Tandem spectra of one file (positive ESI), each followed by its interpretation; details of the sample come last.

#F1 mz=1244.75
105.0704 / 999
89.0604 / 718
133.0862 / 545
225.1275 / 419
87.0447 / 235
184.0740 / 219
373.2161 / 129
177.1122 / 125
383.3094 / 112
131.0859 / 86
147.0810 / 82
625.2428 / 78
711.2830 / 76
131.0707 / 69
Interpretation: Small ions: 133.0862 C6H13O3+, 131.0859 C10H11+, 131.0707 C6H11O3+, 105.0704 C8H9+, 89.0604 C4H9O2+, 87.0447 C4H7O2+. Observed at 968 s.

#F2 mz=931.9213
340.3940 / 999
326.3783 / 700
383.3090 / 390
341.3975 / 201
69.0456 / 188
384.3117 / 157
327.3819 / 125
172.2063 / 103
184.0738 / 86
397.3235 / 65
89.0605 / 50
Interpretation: Small ions: 172.2063 C11H26N+, 69.0456 C3H5N2+. Observed at 969 s.

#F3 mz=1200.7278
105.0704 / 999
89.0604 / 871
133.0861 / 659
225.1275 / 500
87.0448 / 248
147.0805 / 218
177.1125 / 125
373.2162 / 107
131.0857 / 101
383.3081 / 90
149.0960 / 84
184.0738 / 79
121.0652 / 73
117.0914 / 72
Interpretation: Small ions: 133.0861 C6H13O3+, 131.0857 C10H11+, 121.0652 C8H9O+, 117.0914 C6H13O2+, 105.0704 C8H9+, 89.0604 C4H9O2+, 87.0448 C4H7O2+. Observed at 971 s.

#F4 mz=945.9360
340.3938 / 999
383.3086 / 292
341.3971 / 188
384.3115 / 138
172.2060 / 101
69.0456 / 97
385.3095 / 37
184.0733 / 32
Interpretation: Small ions: 172.2060 C11H26N+, 69.0456 C3H5N2+. Observed at 972 s.

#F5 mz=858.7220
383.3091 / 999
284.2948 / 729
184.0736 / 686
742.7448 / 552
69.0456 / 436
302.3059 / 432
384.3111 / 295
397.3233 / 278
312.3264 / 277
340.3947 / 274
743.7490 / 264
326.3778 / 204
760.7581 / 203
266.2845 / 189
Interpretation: Small ions: 69.0456 C3H5N2+. Observed at 974 s.

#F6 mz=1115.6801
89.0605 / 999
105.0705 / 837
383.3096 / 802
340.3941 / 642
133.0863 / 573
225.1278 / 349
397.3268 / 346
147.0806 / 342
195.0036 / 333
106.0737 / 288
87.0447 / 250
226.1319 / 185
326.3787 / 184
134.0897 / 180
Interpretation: Small ions: 133.0863 C6H13O3+, 105.0705 C8H9+, 89.0605 C4H9O2+, 87.0447 C4H7O2+. Observed at 974 s.

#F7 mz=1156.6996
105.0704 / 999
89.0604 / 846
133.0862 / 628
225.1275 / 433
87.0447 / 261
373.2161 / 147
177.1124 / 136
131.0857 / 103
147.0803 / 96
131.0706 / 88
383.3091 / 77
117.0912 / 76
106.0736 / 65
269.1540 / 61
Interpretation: Small ions: 133.0862 C6H13O3+, 131.0857 C10H11+, 131.0706 C6H11O3+, 117.0912 C6H13O2+, 105.0704 C8H9+, 89.0604 C4H9O2+, 87.0447 C4H7O2+. Observed at 980 s.

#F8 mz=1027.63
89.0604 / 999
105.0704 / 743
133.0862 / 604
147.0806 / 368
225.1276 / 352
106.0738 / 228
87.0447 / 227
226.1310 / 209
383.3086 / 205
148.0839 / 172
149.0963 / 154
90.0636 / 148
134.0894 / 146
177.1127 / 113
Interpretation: Small ions: 149.0963 C10H13O+, 133.0862 C6H13O3+, 105.0704 C8H9+, 89.0604 C4H9O2+, 87.0447 C4H7O2+. Observed at 981 s.

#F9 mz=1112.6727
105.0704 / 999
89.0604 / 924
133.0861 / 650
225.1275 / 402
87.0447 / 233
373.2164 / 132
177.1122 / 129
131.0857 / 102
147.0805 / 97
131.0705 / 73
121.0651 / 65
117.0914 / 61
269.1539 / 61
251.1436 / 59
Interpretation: Small ions: 133.0861 C6H13O3+, 131.0857 C10H11+, 131.0705 C6H11O3+, 121.0651 C8H9O+, 117.0914 C6H13O2+, 105.0704 C8H9+, 89.0604 C4H9O2+, 87.0447 C4H7O2+. Observed at 985 s.

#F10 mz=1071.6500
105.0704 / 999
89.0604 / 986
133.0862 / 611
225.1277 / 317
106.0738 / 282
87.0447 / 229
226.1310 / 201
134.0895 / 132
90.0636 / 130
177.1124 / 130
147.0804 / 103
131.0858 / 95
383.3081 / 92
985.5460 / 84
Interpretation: Small ions: 133.0862 C6H13O3+, 131.0858 C10H11+, 105.0704 C8H9+, 89.0604 C4H9O2+, 87.0447 C4H7O2+. Observed at 986 s.

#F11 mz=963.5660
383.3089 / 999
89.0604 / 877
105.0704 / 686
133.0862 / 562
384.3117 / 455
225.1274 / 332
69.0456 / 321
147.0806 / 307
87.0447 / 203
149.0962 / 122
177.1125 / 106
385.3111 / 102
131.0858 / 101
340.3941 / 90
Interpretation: Small ions: 133.0862 C6H13O3+, 131.0858 C10H11+, 105.0704 C8H9+, 89.0604 C4H9O2+, 87.0447 C4H7O2+, 69.0456 C3H5N2+. Observed at 986 s.

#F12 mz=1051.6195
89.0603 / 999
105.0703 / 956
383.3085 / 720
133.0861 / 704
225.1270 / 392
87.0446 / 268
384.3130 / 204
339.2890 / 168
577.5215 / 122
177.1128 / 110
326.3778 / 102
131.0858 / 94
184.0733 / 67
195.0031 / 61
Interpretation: Small ions: 131.0858 C10H11+, 105.0703 C8H9+, 89.0603 C4H9O2+, 87.0446 C4H7O2+. Observed at 988 s.

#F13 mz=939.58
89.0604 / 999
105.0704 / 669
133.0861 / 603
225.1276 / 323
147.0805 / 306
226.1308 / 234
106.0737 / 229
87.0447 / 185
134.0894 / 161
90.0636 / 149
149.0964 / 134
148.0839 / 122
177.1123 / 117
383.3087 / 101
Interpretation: Small ions: 149.0964 C10H13O+, 133.0861 C6H13O3+, 105.0704 C8H9+, 89.0604 C4H9O2+, 87.0447 C4H7O2+. Observed at 989 s.

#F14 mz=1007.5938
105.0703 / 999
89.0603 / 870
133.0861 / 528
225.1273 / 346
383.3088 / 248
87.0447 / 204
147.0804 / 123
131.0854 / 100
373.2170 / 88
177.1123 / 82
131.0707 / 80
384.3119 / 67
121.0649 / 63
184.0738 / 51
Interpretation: Small ions: 131.0854 C10H11+, 131.0707 C6H11O3+, 121.0649 C8H9O+, 105.0703 C8H9+, 89.0603 C4H9O2+, 87.0447 C4H7O2+. Observed at 990 s.

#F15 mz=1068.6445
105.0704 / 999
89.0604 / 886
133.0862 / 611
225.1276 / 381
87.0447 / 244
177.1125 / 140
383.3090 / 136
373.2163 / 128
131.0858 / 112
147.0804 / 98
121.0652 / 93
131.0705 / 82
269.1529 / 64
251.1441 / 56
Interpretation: Small ions: 133.0862 C6H13O3+, 131.0858 C10H11+, 131.0705 C6H11O3+, 121.0652 C8H9O+, 105.0704 C8H9+, 89.0604 C4H9O2+, 87.0447 C4H7O2+. Observed at 994 s.

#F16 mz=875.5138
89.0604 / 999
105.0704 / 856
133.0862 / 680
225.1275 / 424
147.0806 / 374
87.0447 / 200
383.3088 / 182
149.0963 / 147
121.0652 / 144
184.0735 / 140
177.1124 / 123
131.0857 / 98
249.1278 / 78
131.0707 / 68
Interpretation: Small ions: 149.0963 C10H13O+, 133.0862 C6H13O3+, 131.0857 C10H11+, 131.0707 C6H11O3+, 121.0652 C8H9O+, 105.0704 C8H9+, 89.0604 C4H9O2+, 87.0447 C4H7O2+. Observed at 994 s.

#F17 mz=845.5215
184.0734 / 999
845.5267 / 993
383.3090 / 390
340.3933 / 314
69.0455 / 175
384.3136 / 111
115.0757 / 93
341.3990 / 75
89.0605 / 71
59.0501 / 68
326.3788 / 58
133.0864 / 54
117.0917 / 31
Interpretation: Small ions: 133.0864 C6H13O3+, 115.0757 C6H11O2+, 89.0605 C4H9O2+, 69.0455 C3H5N2+. Observed at 995 s.

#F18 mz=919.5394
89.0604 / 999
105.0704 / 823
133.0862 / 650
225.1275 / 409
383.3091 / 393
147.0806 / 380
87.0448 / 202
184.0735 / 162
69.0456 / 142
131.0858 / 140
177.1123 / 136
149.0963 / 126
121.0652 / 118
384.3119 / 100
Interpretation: Small ions: 149.0963 C10H13O+, 133.0862 C6H13O3+, 131.0858 C10H11+, 121.0652 C8H9O+, 105.0704 C8H9+, 89.0604 C4H9O2+, 87.0448 C4H7O2+, 69.0456 C3H5N2+. Observed at 996 s.

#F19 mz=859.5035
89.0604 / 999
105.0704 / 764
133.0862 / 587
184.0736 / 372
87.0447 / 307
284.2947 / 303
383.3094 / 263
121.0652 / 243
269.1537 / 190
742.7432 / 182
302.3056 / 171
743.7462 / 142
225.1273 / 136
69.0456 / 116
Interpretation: Small ions: 133.0862 C6H13O3+, 121.0652 C8H9O+, 105.0704 C8H9+, 89.0604 C4H9O2+, 87.0447 C4H7O2+, 69.0456 C3H5N2+. Observed at 997 s.

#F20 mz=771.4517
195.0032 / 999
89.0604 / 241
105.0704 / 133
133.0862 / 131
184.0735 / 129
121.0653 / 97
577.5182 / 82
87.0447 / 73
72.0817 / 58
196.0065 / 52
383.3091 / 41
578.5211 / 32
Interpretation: Small ions: 133.0862 C6H13O3+, 121.0653 C8H9O+, 105.0704 C8H9+, 89.0604 C4H9O2+, 87.0447 C4H7O2+, 72.0817 C4H10N+. Observed at 997 s.

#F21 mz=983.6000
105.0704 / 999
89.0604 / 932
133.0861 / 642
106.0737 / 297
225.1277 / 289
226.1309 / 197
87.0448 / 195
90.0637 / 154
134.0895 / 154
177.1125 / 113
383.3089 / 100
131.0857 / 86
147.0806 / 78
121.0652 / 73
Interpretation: Small ions: 133.0861 C6H13O3+, 131.0857 C10H11+, 121.0652 C8H9O+, 105.0704 C8H9+, 89.0604 C4H9O2+, 87.0448 C4H7O2+. Observed at 998 s.

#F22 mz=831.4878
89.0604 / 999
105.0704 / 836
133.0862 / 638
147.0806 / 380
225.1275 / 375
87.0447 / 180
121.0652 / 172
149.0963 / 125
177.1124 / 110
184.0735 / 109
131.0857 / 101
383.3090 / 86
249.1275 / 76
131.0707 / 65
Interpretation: Small ions: 149.0963 C10H13O+, 133.0862 C6H13O3+, 131.0857 C10H11+, 131.0707 C6H11O3+, 121.0652 C8H9O+, 105.0704 C8H9+, 89.0604 C4H9O2+, 87.0447 C4H7O2+. Observed at 998 s.

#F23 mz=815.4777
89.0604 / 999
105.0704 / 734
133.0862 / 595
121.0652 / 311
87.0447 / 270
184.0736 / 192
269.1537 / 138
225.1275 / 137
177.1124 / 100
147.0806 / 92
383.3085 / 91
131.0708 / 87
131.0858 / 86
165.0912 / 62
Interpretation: Small ions: 133.0862 C6H13O3+, 131.0858 C10H11+, 131.0708 C6H11O3+, 121.0652 C8H9O+, 105.0704 C8H9+, 89.0604 C4H9O2+, 87.0447 C4H7O2+. Observed at 999 s.

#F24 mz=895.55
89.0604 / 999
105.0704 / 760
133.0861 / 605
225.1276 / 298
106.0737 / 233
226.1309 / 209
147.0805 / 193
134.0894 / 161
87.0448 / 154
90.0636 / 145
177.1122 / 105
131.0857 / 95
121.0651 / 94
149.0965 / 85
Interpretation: Small ions: 149.0965 C10H13O+, 133.0861 C6H13O3+, 131.0857 C10H11+, 121.0651 C8H9O+, 105.0704 C8H9+, 89.0604 C4H9O2+, 87.0448 C4H7O2+. Observed at 1002 s.

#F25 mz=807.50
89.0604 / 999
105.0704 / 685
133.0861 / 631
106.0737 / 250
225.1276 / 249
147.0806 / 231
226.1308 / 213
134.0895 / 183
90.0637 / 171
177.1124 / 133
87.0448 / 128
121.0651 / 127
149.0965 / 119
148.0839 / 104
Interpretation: Small ions: 149.0965 C10H13O+, 133.0861 C6H13O3+, 121.0651 C8H9O+, 105.0704 C8H9+, 89.0604 C4H9O2+, 87.0448 C4H7O2+. Observed at 1004 s.

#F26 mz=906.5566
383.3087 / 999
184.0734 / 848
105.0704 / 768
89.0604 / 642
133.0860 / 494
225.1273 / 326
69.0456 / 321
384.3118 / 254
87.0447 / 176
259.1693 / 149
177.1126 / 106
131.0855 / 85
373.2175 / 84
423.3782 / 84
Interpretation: Small ions: 131.0855 C10H11+, 105.0704 C8H9+, 89.0604 C4H9O2+, 87.0447 C4H7O2+, 69.0456 C3H5N2+. Observed at 1006 s.

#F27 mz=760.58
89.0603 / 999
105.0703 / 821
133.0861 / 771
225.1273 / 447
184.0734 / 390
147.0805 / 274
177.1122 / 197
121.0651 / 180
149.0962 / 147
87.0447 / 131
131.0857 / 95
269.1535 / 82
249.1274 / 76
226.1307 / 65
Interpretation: Small ions: 133.0861 C6H13O3+, 131.0857 C10H11+, 121.0651 C8H9O+, 105.0703 C8H9+, 89.0603 C4H9O2+, 87.0447 C4H7O2+. Observed at 1008 s.

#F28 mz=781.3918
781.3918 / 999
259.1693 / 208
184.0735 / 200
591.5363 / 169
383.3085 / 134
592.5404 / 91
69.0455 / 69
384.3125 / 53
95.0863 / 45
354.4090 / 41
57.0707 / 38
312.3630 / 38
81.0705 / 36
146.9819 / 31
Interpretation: Small ions: 95.0863 C7H11+, 81.0705 C6H9+, 69.0455 C3H5N2+, 57.0707 C4H9+. Observed at 1010 s.

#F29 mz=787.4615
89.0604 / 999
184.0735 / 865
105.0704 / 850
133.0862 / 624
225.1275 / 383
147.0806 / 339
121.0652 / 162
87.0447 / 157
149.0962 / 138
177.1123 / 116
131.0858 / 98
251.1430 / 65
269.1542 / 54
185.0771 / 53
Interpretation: Small ions: 133.0862 C6H13O3+, 131.0858 C10H11+, 121.0652 C8H9O+, 105.0704 C8H9+, 89.0604 C4H9O2+, 87.0447 C4H7O2+. Observed at 1010 s.

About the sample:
Sample origin: Nostoc punctiforme
Instrument: Q Exactive
Preparation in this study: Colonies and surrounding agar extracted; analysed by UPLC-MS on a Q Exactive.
Run details: genotype: pks2 knockout; strain: ATCC 29133 (PCC 73102)
Study: Nostoc punctiforme ATCC 29133
